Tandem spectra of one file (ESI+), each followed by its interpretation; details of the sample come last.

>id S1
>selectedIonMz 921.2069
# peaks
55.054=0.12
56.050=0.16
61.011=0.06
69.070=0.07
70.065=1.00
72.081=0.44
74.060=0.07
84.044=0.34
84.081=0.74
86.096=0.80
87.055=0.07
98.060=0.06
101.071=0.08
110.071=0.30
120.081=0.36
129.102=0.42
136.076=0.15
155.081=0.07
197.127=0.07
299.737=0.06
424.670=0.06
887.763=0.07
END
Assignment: By mass alone: 155.081 C7H11N2O2+, 136.076 C8H10NO+, 129.102 C6H13N2O+, 120.081 C8H10N+, 110.071 C5H8N3+, 101.071 C4H9N2O+, 98.060 C5H8NO+, 87.055 C3H7N2O+, 86.096 C5H12N+, 84.081 C5H10N+, 84.044 C4H6NO+, 74.060 C3H8NO+, 72.081 C4H10N+, 70.065 C4H8N+, 69.070 C5H9+, 56.050 C3H6N+, 55.054 C4H7+. Commonly read as 136.076 (tyrosine immonium), 120.081 (phenylalanine immonium), 110.071 (histidine immonium), though other structures fit. Retention 315 s.

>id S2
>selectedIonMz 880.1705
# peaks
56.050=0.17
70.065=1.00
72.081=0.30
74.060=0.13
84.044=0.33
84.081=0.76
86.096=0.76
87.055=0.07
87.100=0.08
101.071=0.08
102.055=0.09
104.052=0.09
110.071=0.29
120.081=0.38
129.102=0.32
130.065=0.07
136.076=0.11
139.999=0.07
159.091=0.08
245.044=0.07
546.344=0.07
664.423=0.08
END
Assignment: By mass alone: 159.091 C10H11N2+, 130.065 C9H8N+, 129.102 C6H13N2O+, 120.081 C8H10N+, 110.071 C5H8N3+, 102.055 C4H8NO2+, 101.071 C4H9N2O+, 87.055 C3H7N2O+, 86.096 C5H12N+, 84.081 C5H10N+, 84.044 C4H6NO+, 74.060 C3H8NO+, 72.081 C4H10N+, 70.065 C4H8N+, 56.050 C3H6N+. Commonly read as 120.081 (phenylalanine immonium), 110.071 (histidine immonium), 86.096 (leucine or isoleucine immonium), though other structures fit. Retention 315 s.

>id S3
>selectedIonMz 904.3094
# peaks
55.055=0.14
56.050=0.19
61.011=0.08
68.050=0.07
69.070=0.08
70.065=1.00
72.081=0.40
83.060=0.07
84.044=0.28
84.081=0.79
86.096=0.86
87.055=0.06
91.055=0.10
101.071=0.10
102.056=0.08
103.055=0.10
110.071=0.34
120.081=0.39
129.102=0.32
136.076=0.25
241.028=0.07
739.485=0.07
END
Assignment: By mass alone: 136.076 C8H10NO+, 129.102 C6H13N2O+, 120.081 C8H10N+, 110.071 C5H8N3+, 103.055 C8H7+, 101.071 C4H9N2O+, 91.055 C7H7+, 87.055 C3H7N2O+, 86.096 C5H12N+, 84.081 C5H10N+, 84.044 C4H6NO+, 83.060 C4H7N2+, 72.081 C4H10N+, 70.065 C4H8N+, 69.070 C5H9+, 68.050 C4H6N+, 56.050 C3H6N+, 55.055 C4H7+. Commonly read as 136.076 (tyrosine immonium), 120.081 (phenylalanine immonium), 110.071 (histidine immonium), though other structures fit. Retention 316 s.

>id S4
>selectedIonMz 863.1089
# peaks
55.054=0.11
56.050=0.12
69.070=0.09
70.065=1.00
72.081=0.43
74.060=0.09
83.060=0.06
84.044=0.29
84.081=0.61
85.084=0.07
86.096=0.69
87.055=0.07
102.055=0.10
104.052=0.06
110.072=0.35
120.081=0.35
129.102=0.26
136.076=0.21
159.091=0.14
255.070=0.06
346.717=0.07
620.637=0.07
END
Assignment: By mass alone: 159.091 C10H11N2+, 136.076 C8H10NO+, 129.102 C6H13N2O+, 120.081 C8H10N+, 102.055 C4H8NO2+, 87.055 C3H7N2O+, 86.096 C5H12N+, 84.081 C5H10N+, 84.044 C4H6NO+, 83.060 C4H7N2+, 74.060 C3H8NO+, 72.081 C4H10N+, 70.065 C4H8N+, 69.070 C5H9+, 56.050 C3H6N+, 55.054 C4H7+. Commonly read as 136.076 (tyrosine immonium), 120.081 (phenylalanine immonium), 86.096 (leucine or isoleucine immonium), though other structures fit. Retention 316 s.

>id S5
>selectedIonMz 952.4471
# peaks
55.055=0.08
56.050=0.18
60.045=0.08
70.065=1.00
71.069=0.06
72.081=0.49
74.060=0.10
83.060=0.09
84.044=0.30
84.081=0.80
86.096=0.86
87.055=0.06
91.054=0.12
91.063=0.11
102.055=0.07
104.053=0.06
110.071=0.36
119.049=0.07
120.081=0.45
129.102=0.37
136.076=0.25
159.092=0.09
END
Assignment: By mass alone: 159.092 C10H11N2+, 136.076 C8H10NO+, 129.102 C6H13N2O+, 120.081 C8H10N+, 110.071 C5H8N3+, 102.055 C4H8NO2+, 91.054 C7H7+, 87.055 C3H7N2O+, 86.096 C5H12N+, 84.081 C5H10N+, 84.044 C4H6NO+, 83.060 C4H7N2+, 74.060 C3H8NO+, 72.081 C4H10N+, 70.065 C4H8N+, 60.045 C2H6NO+, 56.050 C3H6N+, 55.055 C4H7+. Commonly read as 136.076 (tyrosine immonium), 120.081 (phenylalanine immonium), 110.071 (histidine immonium), though other structures fit. Retention 319 s.

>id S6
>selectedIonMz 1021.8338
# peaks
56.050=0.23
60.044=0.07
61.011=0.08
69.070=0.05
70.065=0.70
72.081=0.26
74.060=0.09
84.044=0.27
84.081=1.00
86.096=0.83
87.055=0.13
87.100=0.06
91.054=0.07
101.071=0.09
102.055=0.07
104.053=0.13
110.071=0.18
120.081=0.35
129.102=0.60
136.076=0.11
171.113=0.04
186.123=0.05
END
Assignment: By mass alone: 136.076 C8H10NO+, 129.102 C6H13N2O+, 120.081 C8H10N+, 110.071 C5H8N3+, 102.055 C4H8NO2+, 101.071 C4H9N2O+, 91.054 C7H7+, 87.055 C3H7N2O+, 86.096 C5H12N+, 84.081 C5H10N+, 84.044 C4H6NO+, 74.060 C3H8NO+, 72.081 C4H10N+, 70.065 C4H8N+, 60.044 C2H6NO+, 56.050 C3H6N+. Commonly read as 120.081 (phenylalanine immonium), 110.071 (histidine immonium), 86.096 (leucine or isoleucine immonium), though other structures fit. Retention 319 s.

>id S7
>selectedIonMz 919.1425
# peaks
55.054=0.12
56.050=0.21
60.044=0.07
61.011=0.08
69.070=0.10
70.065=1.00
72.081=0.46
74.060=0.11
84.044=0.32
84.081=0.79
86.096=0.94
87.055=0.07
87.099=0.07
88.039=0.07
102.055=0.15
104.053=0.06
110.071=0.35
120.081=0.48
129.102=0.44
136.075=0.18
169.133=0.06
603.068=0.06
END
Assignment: By mass alone: 169.133 C9H17N2O+, 136.075 C8H10NO+, 129.102 C6H13N2O+, 120.081 C8H10N+, 110.071 C5H8N3+, 102.055 C4H8NO2+, 88.039 C3H6NO2+, 87.055 C3H7N2O+, 86.096 C5H12N+, 84.081 C5H10N+, 84.044 C4H6NO+, 74.060 C3H8NO+, 72.081 C4H10N+, 70.065 C4H8N+, 69.070 C5H9+, 60.044 C2H6NO+, 56.050 C3H6N+, 55.054 C4H7+. Commonly read as 136.075 (tyrosine immonium), 120.081 (phenylalanine immonium), 110.071 (histidine immonium), though other structures fit. Retention 320 s.

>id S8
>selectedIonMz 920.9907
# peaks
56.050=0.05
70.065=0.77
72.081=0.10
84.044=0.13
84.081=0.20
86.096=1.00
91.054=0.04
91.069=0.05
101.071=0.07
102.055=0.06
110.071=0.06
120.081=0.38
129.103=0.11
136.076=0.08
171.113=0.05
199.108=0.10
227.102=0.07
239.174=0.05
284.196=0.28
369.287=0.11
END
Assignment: By mass alone: 171.113 C8H15N2O2+, 136.076 C8H10NO+, 129.103 C6H13N2O+, 120.081 C8H10N+, 110.071 C5H8N3+, 102.055 C4H8NO2+, 101.071 C4H9N2O+, 86.096 C5H12N+, 84.081 C5H10N+, 84.044 C4H6NO+, 72.081 C4H10N+, 70.065 C4H8N+, 56.050 C3H6N+. Commonly read as 120.081 (phenylalanine immonium), 86.096 (leucine or isoleucine immonium), 84.081 (lysine or pipecolate immonium), though other structures fit. Retention 324 s.

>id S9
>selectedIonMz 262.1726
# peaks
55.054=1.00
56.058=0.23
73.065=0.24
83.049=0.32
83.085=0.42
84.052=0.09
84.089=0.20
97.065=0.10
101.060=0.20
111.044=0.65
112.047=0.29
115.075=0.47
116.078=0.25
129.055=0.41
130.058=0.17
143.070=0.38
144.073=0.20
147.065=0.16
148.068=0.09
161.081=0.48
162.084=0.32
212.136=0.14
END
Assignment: C13H25O5+; most likely C13H24O5 as [M+H]+. No structure assigned. The selected precursor is its M+1 isotope peak. Retention 330 s.

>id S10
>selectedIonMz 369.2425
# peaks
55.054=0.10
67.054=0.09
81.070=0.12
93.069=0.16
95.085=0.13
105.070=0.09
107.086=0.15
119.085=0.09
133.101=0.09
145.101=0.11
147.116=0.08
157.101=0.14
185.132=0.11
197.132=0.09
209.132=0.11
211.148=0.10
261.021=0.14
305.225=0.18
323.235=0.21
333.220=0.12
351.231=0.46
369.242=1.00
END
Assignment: Precursor loses H2O to 351.231. By mass alone: 157.101 C12H13+, 147.116 C11H15+, 145.101 C11H13+, 133.101 C10H13+, 119.085 C9H11+, 107.086 C8H11+, 105.070 C8H9+, 95.085 C7H11+, 93.069 C7H9+, 81.070 C6H9+, 67.054 C5H7+, 55.054 C4H7+. Retention 331 s.

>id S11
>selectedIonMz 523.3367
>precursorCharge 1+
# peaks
76.039=0.24 (C2H6NO2+)
81.070=0.25 (C6H9+)
95.085=0.19 (C7H11+)
105.070=0.14 (C8H9+)
107.085=0.14 (C8H11+)
114.055=0.22 (C5H8NO2+)
121.101=0.12 (C9H13+)
133.061=0.26 (C4H9N2O3+)
159.117=0.11 (C12H15+)
183.117=0.12 (C14H15+)
199.149=0.13 (C15H19+)
209.132=0.26 (C16H17+)
211.147=0.16 (C16H19+)
213.163=0.16 (C16H21+)
223.148=0.12 (C17H19+)
293.226=0.19
319.242=0.25
337.252=0.54
394.273=1.00 (C26H36NO2+ (C2H11NO5 lost))
412.284=0.33 (C26H38NO3+ (C2H9NO4 lost))
469.307=0.46 (C28H41N2O4+ (3 H2O lost))
487.317=0.29 (C28H43N2O5+ (2 H2O lost))
END
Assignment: [M+H]+ of C28H46N2O7; probably CC(CCC(=O)NCC(=O)NCC(=O)O)C1CCC2C3C(O)CC4CC(O)CCC4(C)C3CC(O)C12C or a near isomer. Retention 333 s.
Candidates for C28H46N2O7 [M+H]+, with the chance of each: CC(CCC(=O)NCC(=O)NCC(=O)O)C1CCC2C3C(O)CC4CC(O)CCC4(C)C3CC(O)C12C, p=0.43 | other, p=0.57

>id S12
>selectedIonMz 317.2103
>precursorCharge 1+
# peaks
55.054=0.25 (C4H7+)
67.054=0.38 (C5H7+)
79.054=0.25 (C6H7+)
81.070=0.37 (C6H9+)
93.070=0.35 (C7H9+)
95.086=0.33 (C7H11+)
105.070=0.41 (C8H9+)
117.070=0.40 (C9H9+)
119.085=0.25 (C9H11+ (C11H18O3 lost))
131.085=0.40 (C10H11+ (C10H18O3 lost))
143.085=0.23 (C11H11+ (C9H18O3 lost))
145.101=0.28 (C11H13+ (C9H16O3 lost))
155.086=0.21
157.102=0.22 (C12H13+ (C8H16O3 lost))
169.101=0.23 (C13H13+ (C7H16O3 lost))
173.132=0.24 (C13H17+ (C7H12O3 lost))
209.132=1.00
233.155=0.26
235.148=0.29 (C18H19+ (C2H10O3 lost))
261.164=0.23
263.178=0.26
299.200=0.73 (C20H27O2+ (H2O lost))
END
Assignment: Tentative composition C20H29O3+. Retention 347 s.

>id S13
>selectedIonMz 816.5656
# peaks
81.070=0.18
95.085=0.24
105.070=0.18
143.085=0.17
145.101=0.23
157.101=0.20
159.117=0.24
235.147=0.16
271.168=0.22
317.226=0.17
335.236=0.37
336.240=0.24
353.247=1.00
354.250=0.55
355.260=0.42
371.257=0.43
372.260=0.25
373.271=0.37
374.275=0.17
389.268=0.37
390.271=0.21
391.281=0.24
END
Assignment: By mass alone: 159.117 C12H15+, 157.101 C12H13+, 145.101 C11H13+, 143.085 C11H11+, 105.070 C8H9+, 95.085 C7H11+, 81.070 C6H9+. Retention 347 s.

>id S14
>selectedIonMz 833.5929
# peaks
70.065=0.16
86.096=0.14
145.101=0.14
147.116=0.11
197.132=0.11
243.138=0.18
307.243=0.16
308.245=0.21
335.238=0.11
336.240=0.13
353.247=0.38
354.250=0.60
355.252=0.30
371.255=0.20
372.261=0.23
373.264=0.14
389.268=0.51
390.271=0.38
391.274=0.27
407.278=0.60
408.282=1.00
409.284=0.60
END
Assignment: Tentative composition C48H82NO10+. The selected precursor is its M+1 isotope peak. Retention 349 s.

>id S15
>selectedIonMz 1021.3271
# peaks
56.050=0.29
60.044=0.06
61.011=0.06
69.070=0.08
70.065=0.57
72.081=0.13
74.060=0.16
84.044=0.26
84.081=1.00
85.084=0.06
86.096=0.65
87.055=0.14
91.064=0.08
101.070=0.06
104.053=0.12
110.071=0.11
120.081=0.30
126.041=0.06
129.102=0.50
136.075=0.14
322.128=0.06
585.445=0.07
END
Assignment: By mass alone: 136.075 C8H10NO+, 129.102 C6H13N2O+, 120.081 C8H10N+, 110.071 C5H8N3+, 101.070 C4H9N2O+, 87.055 C3H7N2O+, 86.096 C5H12N+, 84.081 C5H10N+, 84.044 C4H6NO+, 74.060 C3H8NO+, 72.081 C4H10N+, 70.065 C4H8N+, 69.070 C5H9+, 60.044 C2H6NO+, 56.050 C3H6N+. Commonly read as 120.081 (phenylalanine immonium), 86.096 (leucine or isoleucine immonium), 84.081 (lysine or pipecolate immonium), though other structures fit. Retention 350 s.

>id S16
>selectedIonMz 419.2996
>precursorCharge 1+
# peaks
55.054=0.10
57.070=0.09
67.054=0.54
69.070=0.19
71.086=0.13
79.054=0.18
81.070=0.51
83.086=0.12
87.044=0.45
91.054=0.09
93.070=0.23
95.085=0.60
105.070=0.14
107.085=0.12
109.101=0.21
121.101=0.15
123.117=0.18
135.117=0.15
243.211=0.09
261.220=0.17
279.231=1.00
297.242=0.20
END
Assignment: Tentative formulas, best first: C22H43O7+ (score 0.53, explains 82%). If right, neutral C22H42O7, [M+H]+. Assuming C22H43O7+: fragments: 297.242 C18H33O3+, 135.117 C10H15+, 123.117 C9H15+, 121.101 C9H13+, 109.101 C8H13+, 107.085 C8H11+, 105.070 C8H9+, 95.085 C7H11+, 93.070 C7H9+, 91.054 C7H7+, 87.044 C4H7O2+, 83.086 C6H11+, 81.070 C6H9+, 79.054 C6H7+, 71.086 C5H11+, 69.070 C5H9+, 67.054 C5H7+, 57.070 C4H9+, 55.054 C4H7+. Retention 351 s.

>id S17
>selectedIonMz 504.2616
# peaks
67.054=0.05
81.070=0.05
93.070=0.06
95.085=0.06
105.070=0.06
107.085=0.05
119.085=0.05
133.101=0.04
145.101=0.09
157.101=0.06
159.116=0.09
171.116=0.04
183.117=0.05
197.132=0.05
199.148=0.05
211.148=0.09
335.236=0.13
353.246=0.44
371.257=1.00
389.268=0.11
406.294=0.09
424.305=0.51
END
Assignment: Composition C24H42NO8S+; not identified further. Much of the strong signal is not assigned to this ion. Retention 360 s.

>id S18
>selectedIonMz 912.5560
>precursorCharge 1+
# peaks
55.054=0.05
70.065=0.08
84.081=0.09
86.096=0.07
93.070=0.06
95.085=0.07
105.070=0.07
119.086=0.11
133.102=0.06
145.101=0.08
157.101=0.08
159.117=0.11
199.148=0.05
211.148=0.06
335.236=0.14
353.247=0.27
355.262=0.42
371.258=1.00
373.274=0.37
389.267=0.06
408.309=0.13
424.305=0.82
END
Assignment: By mass alone: 159.117 C12H15+, 157.101 C12H13+, 145.101 C11H13+, 133.102 C10H13+, 119.086 C9H11+, 105.070 C8H9+, 95.085 C7H11+, 93.070 C7H9+, 86.096 C5H12N+, 84.081 C5H10N+, 70.065 C4H8N+, 55.054 C4H7+. Retention 364 s.

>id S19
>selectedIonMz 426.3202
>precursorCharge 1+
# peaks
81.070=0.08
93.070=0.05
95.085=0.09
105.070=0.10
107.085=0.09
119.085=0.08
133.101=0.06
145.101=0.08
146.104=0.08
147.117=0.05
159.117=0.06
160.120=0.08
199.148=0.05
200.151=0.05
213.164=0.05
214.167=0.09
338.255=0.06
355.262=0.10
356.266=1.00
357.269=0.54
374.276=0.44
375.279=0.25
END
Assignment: Composition C24H44NO5+; not identified further. A better scan would help confirm this. Much of the strong signal is not assigned to this ion. Retention 369 s.

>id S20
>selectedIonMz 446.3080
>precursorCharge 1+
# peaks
75.026=1.00 (C3H7S+)
79.054=0.06 (C6H7+)
81.070=0.10 (C6H9+)
92.053=0.24 (C3H10NS+)
93.070=0.07 (C7H9+)
95.085=0.06 (C7H11+)
105.070=0.10 (C8H9+)
107.085=0.07 (C8H11+)
109.101=0.06 (C8H13+)
119.086=0.09 (C9H11+)
145.101=0.08 (C11H13+)
157.101=0.08 (C12H13+)
159.117=0.08 (C12H15+)
174.094=0.07 (C8H16NOS+)
199.148=0.09 (C15H19+)
209.132=0.13 (C16H17+)
211.148=0.06 (C16H19+)
213.164=0.10 (C16H21+)
319.241=0.15 (C24H31+ (C3H13NO2S lost))
337.252=0.20 (C24H33O+ (C3H11NOS lost))
428.297=0.76 (C27H42NOS+ (H2O lost))
446.307=0.17 (C27H44NO2S+ precursor)
END
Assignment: Tentative composition C27H44NO2S+. Retention 380 s.

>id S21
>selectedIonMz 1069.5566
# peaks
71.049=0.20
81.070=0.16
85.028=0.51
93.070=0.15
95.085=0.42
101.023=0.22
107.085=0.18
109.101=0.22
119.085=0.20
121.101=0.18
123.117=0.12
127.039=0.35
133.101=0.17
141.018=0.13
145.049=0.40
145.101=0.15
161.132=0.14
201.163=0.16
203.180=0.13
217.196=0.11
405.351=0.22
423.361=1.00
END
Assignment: By mass alone: 161.132 C12H17+, 145.101 C11H13+, 133.101 C10H13+, 127.039 C6H7O3+, 123.117 C9H15+, 121.101 C9H13+, 119.085 C9H11+, 109.101 C8H13+, 107.085 C8H11+, 101.023 C4H5O3+, 95.085 C7H11+, 93.070 C7H9+, 85.028 C4H5O2+, 81.070 C6H9+, 71.049 C4H7O+. Retention 380 s.

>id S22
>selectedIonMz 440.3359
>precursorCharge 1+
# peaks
67.054=0.06 (C5H7+)
69.070=0.10 (C5H9+)
81.070=0.10 (C6H9+)
93.070=0.11 (C7H9+)
95.085=0.13 (C7H11+)
105.070=0.12 (C8H9+)
107.085=0.09 (C8H11+)
109.101=0.06 (C8H13+)
119.085=0.11 (C9H11+)
121.101=0.05 (C9H13+)
133.101=0.08 (C10H13+)
145.101=0.12 (C11H13+)
147.117=0.09 (C11H15+)
159.117=0.11 (C12H15+)
161.132=0.05 (C12H17+)
171.116=0.06 (C13H15+)
173.132=0.05 (C13H17+)
199.148=0.06 (C15H19+)
213.164=0.12 (C16H21+)
227.179=0.05 (C17H23+)
369.278=1.00 (C25H37O2+ (H9NO3 lost))
387.288=0.48 (C25H39O3+ (2 H2O + NH3 lost))
END
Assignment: [M+NH4]+ of C25H42O5; probably Cholic Acid, Methyl Ester, COC(=O)CCC(C)C1CCC2C3C(O)CC4CC(O)CCC4(C)C3CC(O)C12C or a near isomer. Retention 387 s.
Candidates for C25H42O5 [M+NH4]+, with the chance of each: Cholic Acid, Methyl Ester, COC(=O)CCC(C)C1CCC2C3C(O)CC4CC(O)CCC4(C)C3CC(O)C12C, p=0.27 | CC(CC(C)C1CCC2C3C(O)CC4CC(O)CCC4(C)C3CC(O)C12C)C(=O)O, p=0.06 | COC(=O)CCC(C)C1CC(O)C2C3C(O)CC4CC(O)CCC4(C)C3CCC12C, p=0.03 | other, p=0.64

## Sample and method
Sample origin: Mus musculus
Mass spectrometer: Q Exactive
Study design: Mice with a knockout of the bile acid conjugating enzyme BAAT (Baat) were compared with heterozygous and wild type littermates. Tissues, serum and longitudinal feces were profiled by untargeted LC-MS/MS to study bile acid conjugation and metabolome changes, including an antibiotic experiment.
Material: cecum
Extract: 70% methanol
Title: BAAT knockout mouse metabolome
Keywords: Mouse, bile acid, BAAT
